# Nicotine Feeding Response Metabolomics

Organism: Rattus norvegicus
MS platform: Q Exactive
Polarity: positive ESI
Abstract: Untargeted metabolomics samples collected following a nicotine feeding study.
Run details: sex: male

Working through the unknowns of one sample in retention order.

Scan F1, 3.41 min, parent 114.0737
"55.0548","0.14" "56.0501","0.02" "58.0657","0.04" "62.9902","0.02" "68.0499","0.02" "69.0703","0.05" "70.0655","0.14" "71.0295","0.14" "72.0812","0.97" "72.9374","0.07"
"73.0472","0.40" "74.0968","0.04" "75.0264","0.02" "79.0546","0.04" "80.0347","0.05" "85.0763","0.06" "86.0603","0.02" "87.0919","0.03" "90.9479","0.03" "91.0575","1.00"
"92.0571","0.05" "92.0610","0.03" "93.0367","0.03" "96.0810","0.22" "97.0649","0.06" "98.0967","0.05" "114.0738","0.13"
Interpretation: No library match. No formula scored well.

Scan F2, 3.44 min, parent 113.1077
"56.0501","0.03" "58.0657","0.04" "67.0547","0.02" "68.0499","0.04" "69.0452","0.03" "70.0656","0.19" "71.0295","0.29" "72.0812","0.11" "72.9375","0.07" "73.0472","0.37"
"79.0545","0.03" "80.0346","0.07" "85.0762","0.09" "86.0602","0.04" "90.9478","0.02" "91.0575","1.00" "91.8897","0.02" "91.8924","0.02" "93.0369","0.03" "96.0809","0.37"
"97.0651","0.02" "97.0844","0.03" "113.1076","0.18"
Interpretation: Likely formula C6H12N2 ([M+H]+, ion C6H13N2+). Much of the strong signal is not assigned to this ion.

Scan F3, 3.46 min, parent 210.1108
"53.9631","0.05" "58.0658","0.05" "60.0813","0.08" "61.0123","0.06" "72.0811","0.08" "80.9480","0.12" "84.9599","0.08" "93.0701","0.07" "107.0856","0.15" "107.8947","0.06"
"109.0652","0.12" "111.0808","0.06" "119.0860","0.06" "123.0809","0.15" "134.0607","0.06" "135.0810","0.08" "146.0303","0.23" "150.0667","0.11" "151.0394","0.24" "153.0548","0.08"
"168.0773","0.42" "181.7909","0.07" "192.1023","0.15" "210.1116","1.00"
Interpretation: Ion formula C9H17NNaO3+; adduct and structure open. Another ion of the same compound would help confirm this.

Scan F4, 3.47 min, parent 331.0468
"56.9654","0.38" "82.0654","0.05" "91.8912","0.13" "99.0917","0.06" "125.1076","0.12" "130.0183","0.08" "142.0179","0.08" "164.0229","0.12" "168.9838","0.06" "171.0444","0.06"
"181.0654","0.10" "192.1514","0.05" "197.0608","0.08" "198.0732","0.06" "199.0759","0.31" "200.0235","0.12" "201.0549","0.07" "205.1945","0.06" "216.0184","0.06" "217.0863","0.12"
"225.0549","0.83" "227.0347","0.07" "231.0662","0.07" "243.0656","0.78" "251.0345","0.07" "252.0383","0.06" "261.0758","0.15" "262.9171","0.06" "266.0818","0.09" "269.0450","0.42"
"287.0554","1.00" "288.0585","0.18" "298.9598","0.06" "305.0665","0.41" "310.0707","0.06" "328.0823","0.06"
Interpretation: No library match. No formula scored well. Small ions: 125.1076 C7H13N2+, 99.0917 C5H11N2+, 82.0654 C5H8N+.

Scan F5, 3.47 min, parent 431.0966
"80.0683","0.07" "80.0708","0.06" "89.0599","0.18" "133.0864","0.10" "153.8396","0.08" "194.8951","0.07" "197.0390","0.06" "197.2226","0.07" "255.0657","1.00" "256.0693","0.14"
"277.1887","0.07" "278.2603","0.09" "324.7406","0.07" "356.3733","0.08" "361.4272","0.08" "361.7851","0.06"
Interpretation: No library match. Ranked ion formulas (unconfirmed): C22H20FO6S+ (45% of fragment height); C21H19O10+ (38% of fragment height). Small ions: 133.0864 C6H13O3+, 89.0599 C4H9O2+.

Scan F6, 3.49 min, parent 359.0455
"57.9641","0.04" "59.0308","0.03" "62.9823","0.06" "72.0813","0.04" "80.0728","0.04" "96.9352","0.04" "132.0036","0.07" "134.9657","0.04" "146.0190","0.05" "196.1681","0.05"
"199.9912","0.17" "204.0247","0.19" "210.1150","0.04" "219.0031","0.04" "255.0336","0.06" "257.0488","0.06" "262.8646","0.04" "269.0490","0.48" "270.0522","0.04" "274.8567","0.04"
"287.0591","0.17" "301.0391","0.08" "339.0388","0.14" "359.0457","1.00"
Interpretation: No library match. No formula scored well. Precursor loses HF to 339.0388. Small ions: 72.0813 C4H10N+.

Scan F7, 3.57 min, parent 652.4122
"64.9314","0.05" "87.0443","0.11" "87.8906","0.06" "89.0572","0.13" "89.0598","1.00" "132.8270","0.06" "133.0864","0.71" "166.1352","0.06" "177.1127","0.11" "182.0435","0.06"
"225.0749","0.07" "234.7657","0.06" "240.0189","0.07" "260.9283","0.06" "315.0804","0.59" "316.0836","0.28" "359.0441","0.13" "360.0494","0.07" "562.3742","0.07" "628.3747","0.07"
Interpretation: Best ion formula, uncertain: C28H62NO15+. Estimated probability 0.71.
Annotated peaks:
- 87.0443 C4H7O2+
- 89.0598 C4H9O2+
- 133.0864 C6H13O3+
- 177.1127 C8H17O4+

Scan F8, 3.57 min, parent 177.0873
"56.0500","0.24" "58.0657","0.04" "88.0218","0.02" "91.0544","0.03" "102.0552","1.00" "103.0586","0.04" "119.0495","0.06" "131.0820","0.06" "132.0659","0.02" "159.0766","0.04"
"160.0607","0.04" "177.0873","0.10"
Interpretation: Likely Ethylenediaminediacetic acid, O=C(O)CNCCNCC(=O)O (C6H12N2O4, [M+H]+). Class: Carboxylic acids and derivatives. Estimated probability 0.72.
Structure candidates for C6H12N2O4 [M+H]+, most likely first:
- 72% Ethylenediaminediacetic acid, O=C(O)CNCCNCC(=O)O
- 11% 2-[2-aminoethyl(carboxymethyl)amino]acetic acid, NCCN(CC(=O)O)CC(=O)O
- 17% none of these
Annotated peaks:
- 56.0500 C3H6N+
- 102.0552 C4H8NO2+ (loss of C2H5NO2)
- 131.0820 C5H11N2O2+ (loss of CH2O2)
- 177.0873 precursor

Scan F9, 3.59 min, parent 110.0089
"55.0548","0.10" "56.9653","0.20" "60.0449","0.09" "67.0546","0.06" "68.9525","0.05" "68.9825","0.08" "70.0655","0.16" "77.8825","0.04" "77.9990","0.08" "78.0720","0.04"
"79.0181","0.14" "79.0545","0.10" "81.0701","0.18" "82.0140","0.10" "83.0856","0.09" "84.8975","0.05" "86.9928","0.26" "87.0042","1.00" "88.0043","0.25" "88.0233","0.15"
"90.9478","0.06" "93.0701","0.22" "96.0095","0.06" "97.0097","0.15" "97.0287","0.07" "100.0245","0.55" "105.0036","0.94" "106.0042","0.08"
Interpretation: Probably not a sample metabolite as such: magnesium adduct ion, MgC3H4NO2+. Estimated probability 0.94.

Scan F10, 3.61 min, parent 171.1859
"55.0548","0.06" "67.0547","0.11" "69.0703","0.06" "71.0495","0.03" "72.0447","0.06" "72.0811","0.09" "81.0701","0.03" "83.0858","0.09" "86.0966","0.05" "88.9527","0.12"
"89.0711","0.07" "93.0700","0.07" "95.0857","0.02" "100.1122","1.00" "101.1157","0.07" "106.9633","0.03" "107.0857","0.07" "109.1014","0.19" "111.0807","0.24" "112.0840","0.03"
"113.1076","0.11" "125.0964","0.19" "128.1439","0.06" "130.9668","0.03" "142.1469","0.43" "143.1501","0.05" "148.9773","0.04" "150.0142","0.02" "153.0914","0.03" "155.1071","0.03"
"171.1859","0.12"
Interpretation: Likely formula C10H22N2 ([M+H]+, ion C10H23N2+). Estimated probability 0.85.
Annotated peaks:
- 55.0548 C4H7+
- 67.0547 C5H7+
- 69.0703 C5H9+
- 72.0811 C4H10N+ (loss of C6H13N)
- 83.0858 C6H11+ (loss of C4H12N2)
- 86.0966 C5H12N+ (loss of C5H11N)
- 93.0700 C7H9+ (loss of C3H14N2)
- 100.1122 C6H14N+ (loss of C4H9N)
- 113.1076 C6H13N2+ (loss of C4H10)
- 128.1439 C8H18N+ (loss of C2H5N)
- 171.1859 precursor

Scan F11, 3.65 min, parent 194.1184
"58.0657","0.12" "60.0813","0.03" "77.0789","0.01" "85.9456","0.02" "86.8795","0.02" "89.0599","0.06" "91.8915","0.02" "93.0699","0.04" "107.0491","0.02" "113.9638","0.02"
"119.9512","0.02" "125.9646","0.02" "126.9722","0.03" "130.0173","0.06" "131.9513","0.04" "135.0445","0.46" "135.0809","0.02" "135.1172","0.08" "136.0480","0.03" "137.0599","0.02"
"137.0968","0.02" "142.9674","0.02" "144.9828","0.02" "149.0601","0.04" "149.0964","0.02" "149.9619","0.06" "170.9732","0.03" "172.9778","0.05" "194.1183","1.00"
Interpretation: Best ion formula, uncertain: C11H16NO2+. Estimated probability 0.66.
Structure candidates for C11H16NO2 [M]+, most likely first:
- 46% (3-carboxyphenyl)methyl-trimethylazanium, C[N+](C)(C)Cc1cccc(C(=O)O)c1
- 5% (4-carboxyphenyl)methyl-trimethylazanium, C[N+](C)(C)Cc1ccc(C(=O)O)cc1
- 49% none of these
Annotated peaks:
- 58.0657 C3H8N+
- 60.0813 C3H10N+
- 93.0699 C7H9+
- 107.0491 C7H7O+ (loss of C4H9NO)
- 135.0445 C8H7O2+ (loss of C3H9N)
- 135.0809 C9H11O+ (loss of C2H5NO)
- 135.1172 C10H15+ (loss of CHNO2)
- 137.0599 C8H9O2+ (loss of C3H7N)
- 149.0601 C9H9O2+ (loss of C2H7N)
- 149.0964 C10H13O+ (loss of CH3NO)
- 194.1183 precursor

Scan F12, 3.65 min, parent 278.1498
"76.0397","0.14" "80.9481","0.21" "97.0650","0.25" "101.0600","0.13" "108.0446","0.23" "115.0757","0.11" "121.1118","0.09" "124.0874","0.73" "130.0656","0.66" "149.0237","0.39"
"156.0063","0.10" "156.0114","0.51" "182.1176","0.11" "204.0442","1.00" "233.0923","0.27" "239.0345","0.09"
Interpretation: Likely formula C14H16N2O3 ([M+NH4]+, ion C14H20N3O3+). A better scan would help confirm this. Estimated probability 0.75.
Structure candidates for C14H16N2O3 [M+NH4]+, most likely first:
- 13% ethyl 2-[[2-(1H-indol-3-yl)acetyl]amino]acetate, CCOC(=O)CNC(=O)Cc1c[nH]c2ccccc12
- 87% none of these
Annotated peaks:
- 76.0397 C2H6NO2+
- 97.0650 C6H9O+
- 101.0600 C5H9O2+
- 108.0446 C6H6NO+
- 115.0757 C6H11O2+
- 124.0874 C6H10N3+
- 130.0656 C9H8N+
- 149.0237 C8H5O3+
- 182.1176 C10H16NO2+ (loss of C4H4N2O)
- 233.0923 C12H13N2O3+ (loss of C2H7N)

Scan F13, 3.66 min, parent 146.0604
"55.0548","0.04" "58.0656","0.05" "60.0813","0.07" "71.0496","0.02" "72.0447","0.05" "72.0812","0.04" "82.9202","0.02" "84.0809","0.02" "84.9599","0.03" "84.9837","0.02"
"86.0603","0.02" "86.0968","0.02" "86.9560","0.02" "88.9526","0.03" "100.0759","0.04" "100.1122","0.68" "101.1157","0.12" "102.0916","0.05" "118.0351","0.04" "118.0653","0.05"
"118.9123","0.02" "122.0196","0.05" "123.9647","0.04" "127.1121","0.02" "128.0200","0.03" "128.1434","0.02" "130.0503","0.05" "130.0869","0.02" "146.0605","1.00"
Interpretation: Best ion formula, uncertain: C9H8NO+. This spectrum alone may not be enough to confirm it.

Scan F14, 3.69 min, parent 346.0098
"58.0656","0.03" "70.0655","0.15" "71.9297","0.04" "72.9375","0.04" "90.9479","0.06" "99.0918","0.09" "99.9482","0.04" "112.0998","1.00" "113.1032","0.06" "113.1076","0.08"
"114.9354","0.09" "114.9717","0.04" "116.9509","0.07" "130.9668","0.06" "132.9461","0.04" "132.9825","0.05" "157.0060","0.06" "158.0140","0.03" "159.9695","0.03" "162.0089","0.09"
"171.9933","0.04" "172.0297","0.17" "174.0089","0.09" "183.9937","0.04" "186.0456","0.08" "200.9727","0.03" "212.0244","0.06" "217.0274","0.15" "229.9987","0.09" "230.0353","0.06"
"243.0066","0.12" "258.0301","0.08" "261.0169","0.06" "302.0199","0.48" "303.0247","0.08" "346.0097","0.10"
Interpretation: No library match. No formula scored well. Precursor loses CO2 to 302.0199. Small ions: 113.1076 C6H13N2+, 99.0918 C5H11N2+, 70.0655 C4H8N+.

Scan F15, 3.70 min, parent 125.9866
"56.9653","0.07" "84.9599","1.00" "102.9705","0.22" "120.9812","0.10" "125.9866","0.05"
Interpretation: Probably not a sample metabolite as such: calcium adduct ion, CaC3H4NO2+. Estimated probability 0.65.

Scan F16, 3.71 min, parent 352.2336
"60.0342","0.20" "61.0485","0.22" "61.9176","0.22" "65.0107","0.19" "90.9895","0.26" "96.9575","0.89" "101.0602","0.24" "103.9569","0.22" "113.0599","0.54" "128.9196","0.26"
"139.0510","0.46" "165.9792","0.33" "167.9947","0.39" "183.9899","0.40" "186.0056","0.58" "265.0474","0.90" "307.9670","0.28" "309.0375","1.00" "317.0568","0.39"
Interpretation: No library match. No formula scored well. Small ions: 139.0510 C6H7N2O2+, 113.0599 C6H9O2+, 101.0602 C5H9O2+.
